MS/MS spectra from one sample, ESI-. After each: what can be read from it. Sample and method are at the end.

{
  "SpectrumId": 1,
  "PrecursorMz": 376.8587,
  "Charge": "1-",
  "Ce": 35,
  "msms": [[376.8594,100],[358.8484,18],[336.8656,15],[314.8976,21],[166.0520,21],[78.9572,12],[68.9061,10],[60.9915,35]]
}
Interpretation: Likely inorganic or metal-containing ion. (p = 0.80). Retention time: 953 s.

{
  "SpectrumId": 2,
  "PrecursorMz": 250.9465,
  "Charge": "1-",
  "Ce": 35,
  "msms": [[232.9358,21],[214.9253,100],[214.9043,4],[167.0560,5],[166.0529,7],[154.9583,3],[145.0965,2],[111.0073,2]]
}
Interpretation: Likely inorganic or metal-containing ion. (p = 0.80). Retention time: 795 s.

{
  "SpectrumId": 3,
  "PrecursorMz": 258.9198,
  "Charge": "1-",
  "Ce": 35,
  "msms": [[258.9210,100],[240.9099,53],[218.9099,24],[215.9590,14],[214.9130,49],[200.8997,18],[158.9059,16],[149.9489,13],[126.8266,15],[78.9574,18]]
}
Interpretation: Likely inorganic or metal-containing ion. (p = 0.80). Retention time: 862 s.

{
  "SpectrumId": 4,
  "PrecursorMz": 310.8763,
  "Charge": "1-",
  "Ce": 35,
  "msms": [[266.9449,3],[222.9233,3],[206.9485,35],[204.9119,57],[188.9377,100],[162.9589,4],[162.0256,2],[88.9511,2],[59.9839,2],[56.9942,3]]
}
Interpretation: Likely inorganic or metal-containing ion. (p = 0.80). Retention time: 966 s.

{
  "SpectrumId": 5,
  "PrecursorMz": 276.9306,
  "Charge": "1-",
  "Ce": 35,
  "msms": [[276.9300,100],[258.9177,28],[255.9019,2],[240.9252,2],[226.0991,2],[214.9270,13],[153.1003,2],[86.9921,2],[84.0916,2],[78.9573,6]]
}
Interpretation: Likely inorganic or metal-containing ion. (p = 0.80). Retention time: 813 s.

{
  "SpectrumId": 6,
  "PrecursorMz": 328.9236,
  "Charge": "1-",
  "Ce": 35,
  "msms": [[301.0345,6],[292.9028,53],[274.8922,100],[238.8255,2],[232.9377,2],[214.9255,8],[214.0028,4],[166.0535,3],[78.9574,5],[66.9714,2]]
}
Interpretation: Likely inorganic or metal-containing ion. (p = 0.80). Retention time: 823 s.

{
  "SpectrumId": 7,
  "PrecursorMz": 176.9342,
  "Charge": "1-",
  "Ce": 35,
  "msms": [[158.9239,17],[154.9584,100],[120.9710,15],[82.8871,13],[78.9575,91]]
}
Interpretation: Likely inorganic or metal-containing ion. (p = 0.80) The spectrum may be mixed. Retention time: 927 s.

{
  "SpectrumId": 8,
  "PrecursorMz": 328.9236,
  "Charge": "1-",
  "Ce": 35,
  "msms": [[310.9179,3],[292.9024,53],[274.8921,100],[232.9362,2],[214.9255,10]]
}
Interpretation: Likely inorganic or metal-containing ion. (p = 0.80). Retention time: 945 s.

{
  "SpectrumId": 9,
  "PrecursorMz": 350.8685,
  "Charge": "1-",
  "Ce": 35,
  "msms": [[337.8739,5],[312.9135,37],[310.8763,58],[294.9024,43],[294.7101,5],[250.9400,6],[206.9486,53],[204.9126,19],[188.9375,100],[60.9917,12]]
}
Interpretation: Likely inorganic or metal-containing ion. (p = 0.80). Retention time: 970 s.

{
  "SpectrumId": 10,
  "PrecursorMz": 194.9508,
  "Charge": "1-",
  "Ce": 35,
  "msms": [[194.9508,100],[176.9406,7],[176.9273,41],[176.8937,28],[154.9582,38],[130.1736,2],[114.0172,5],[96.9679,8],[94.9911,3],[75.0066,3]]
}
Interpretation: Likely inorganic or metal-containing ion. (p = 0.80) The spectrum may be mixed. Retention time: 910 s.

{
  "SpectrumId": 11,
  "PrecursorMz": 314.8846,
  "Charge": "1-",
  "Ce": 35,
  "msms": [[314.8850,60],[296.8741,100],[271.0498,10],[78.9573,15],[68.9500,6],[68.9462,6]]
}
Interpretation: Likely inorganic or metal-containing ion. (p = 0.65). Retention time: 830 s.

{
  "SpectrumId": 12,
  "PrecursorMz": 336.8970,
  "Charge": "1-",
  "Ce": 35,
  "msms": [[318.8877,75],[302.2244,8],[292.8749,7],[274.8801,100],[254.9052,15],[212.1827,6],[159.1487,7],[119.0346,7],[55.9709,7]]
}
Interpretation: Likely inorganic or metal-containing ion. (p = 0.80). Retention time: 827 s.

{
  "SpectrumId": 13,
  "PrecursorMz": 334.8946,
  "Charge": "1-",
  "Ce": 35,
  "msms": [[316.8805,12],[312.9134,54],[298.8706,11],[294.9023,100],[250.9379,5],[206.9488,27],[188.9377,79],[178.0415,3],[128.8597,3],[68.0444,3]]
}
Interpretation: Likely inorganic or metal-containing ion. (p = 0.80). Retention time: 949 s.

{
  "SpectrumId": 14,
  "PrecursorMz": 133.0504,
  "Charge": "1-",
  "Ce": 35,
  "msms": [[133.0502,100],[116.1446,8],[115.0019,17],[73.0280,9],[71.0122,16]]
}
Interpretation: Best ion formula, uncertain: C5H9O4-. Retention time: 820 s.

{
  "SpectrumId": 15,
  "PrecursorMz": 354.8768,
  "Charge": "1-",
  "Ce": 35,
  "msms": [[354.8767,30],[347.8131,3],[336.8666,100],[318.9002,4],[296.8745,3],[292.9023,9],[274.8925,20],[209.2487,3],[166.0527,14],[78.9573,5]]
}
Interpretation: Likely inorganic or metal-containing ion. (p = 0.80). Retention time: 900 s.

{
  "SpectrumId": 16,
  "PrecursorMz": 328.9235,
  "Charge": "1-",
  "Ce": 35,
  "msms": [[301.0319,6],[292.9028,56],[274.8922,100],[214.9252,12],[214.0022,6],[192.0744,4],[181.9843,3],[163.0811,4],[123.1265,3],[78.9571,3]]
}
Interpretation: Likely inorganic or metal-containing ion. (p = 0.80). Retention time: 798 s.

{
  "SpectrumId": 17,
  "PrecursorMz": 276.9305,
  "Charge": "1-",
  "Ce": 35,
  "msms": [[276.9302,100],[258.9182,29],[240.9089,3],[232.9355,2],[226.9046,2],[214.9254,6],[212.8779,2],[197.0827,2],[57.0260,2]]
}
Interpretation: Likely inorganic or metal-containing ion. (p = 0.80). Retention time: 788 s.

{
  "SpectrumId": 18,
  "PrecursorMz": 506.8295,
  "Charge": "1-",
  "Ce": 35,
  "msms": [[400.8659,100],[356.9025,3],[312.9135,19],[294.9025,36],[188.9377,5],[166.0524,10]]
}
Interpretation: Likely inorganic or metal-containing ion. (p = 0.80). Retention time: 974 s.

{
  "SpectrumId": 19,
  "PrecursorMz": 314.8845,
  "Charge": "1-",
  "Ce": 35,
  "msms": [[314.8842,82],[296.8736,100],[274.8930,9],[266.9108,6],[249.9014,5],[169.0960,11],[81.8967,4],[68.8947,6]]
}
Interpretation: Likely inorganic or metal-containing ion. A better scan would help confirm this. (p = 0.78). Retention time: 952 s.

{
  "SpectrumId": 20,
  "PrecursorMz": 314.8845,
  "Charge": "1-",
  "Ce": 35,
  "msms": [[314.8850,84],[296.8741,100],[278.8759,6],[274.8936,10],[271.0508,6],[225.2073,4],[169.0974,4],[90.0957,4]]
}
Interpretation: Likely inorganic or metal-containing ion. A better scan would help confirm this. (p = 0.78). Retention time: 879 s.

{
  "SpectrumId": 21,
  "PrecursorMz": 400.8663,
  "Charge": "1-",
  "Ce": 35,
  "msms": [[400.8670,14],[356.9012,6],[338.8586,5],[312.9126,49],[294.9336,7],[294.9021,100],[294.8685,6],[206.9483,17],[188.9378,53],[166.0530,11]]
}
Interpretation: Likely inorganic or metal-containing ion. (p = 0.80). Retention time: 956 s.

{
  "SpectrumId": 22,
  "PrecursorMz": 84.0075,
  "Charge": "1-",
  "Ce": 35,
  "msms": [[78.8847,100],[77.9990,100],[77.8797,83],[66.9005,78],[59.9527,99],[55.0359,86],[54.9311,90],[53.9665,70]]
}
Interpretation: Likely inorganic or metal-containing ion. (p = 0.65). Retention time: 869 s.

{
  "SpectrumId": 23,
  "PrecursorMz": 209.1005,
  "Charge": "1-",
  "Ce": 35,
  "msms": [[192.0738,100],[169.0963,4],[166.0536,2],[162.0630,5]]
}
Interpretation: [M+Na-2H]- of C7H16N4O2; best candidate, uncertain: Homoarginine, N=C(N)NCCCCC(N)C(=O)O. Likely class: Carboxylic acids and derivatives. This ion alone may not settle the call. (p = 0.58). Retention time: 781 s.
Peak formulas, by exact mass: 192.0738: C7H11N3NaO2- (NH3 lost)

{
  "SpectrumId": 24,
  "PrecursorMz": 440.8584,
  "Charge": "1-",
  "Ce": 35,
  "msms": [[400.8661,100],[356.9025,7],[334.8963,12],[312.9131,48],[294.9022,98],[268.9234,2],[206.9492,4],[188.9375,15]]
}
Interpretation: Likely inorganic or metal-containing ion. (p = 0.80). Retention time: 974 s.

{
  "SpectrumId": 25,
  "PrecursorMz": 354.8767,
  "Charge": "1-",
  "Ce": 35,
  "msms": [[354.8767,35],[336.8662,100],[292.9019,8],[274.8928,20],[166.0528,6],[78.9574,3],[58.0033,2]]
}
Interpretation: Likely inorganic or metal-containing ion. (p = 0.80). Retention time: 924 s.

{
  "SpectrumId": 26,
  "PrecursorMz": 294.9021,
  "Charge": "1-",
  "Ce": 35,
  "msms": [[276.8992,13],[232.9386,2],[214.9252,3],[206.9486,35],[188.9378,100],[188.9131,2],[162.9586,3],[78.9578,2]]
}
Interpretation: Likely inorganic or metal-containing ion. (p = 0.80). Retention time: 938 s.

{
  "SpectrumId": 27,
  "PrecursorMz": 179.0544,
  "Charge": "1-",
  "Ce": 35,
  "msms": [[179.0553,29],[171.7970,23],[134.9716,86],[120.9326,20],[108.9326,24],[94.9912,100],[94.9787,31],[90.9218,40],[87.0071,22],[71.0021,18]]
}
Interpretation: Best ion formula, uncertain: C6H11O6-. This ion alone may not settle the call. Much of the strong signal is not assigned to this ion. The spectrum may be mixed. Retention time: 865 s.

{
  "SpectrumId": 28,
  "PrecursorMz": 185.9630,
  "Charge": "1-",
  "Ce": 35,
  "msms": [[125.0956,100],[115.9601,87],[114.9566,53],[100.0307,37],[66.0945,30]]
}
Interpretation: Likely inorganic or metal-containing ion. A better scan would help confirm this. (p = 0.78). Retention time: 805 s.

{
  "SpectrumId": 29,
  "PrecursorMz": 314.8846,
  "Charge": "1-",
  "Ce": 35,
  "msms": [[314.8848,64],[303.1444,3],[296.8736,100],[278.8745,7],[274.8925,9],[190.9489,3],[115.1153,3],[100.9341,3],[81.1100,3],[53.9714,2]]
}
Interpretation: Likely inorganic or metal-containing ion. A better scan would help confirm this. (p = 0.78). Retention time: 903 s.

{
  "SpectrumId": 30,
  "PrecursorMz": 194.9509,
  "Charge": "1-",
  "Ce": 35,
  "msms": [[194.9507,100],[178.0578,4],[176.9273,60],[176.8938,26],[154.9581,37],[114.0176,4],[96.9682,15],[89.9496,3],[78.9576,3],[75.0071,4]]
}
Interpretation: Likely inorganic or metal-containing ion. (p = 0.80) The spectrum may be mixed. Retention time: 882 s.

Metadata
Species: Mus musculus
MS platform: Thermo Q Exactive Orbitrap
Study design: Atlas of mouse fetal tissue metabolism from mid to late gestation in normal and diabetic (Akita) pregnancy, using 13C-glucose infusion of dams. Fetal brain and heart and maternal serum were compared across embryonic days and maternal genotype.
Material: maternal serum
Treatment: 13C-glucose infusion of dam for 3 hours
Time: embryonic day 18
Genotype: Akita diabetic dam
Health: diabetic pregnancy (hyperglycemic)
Dataset: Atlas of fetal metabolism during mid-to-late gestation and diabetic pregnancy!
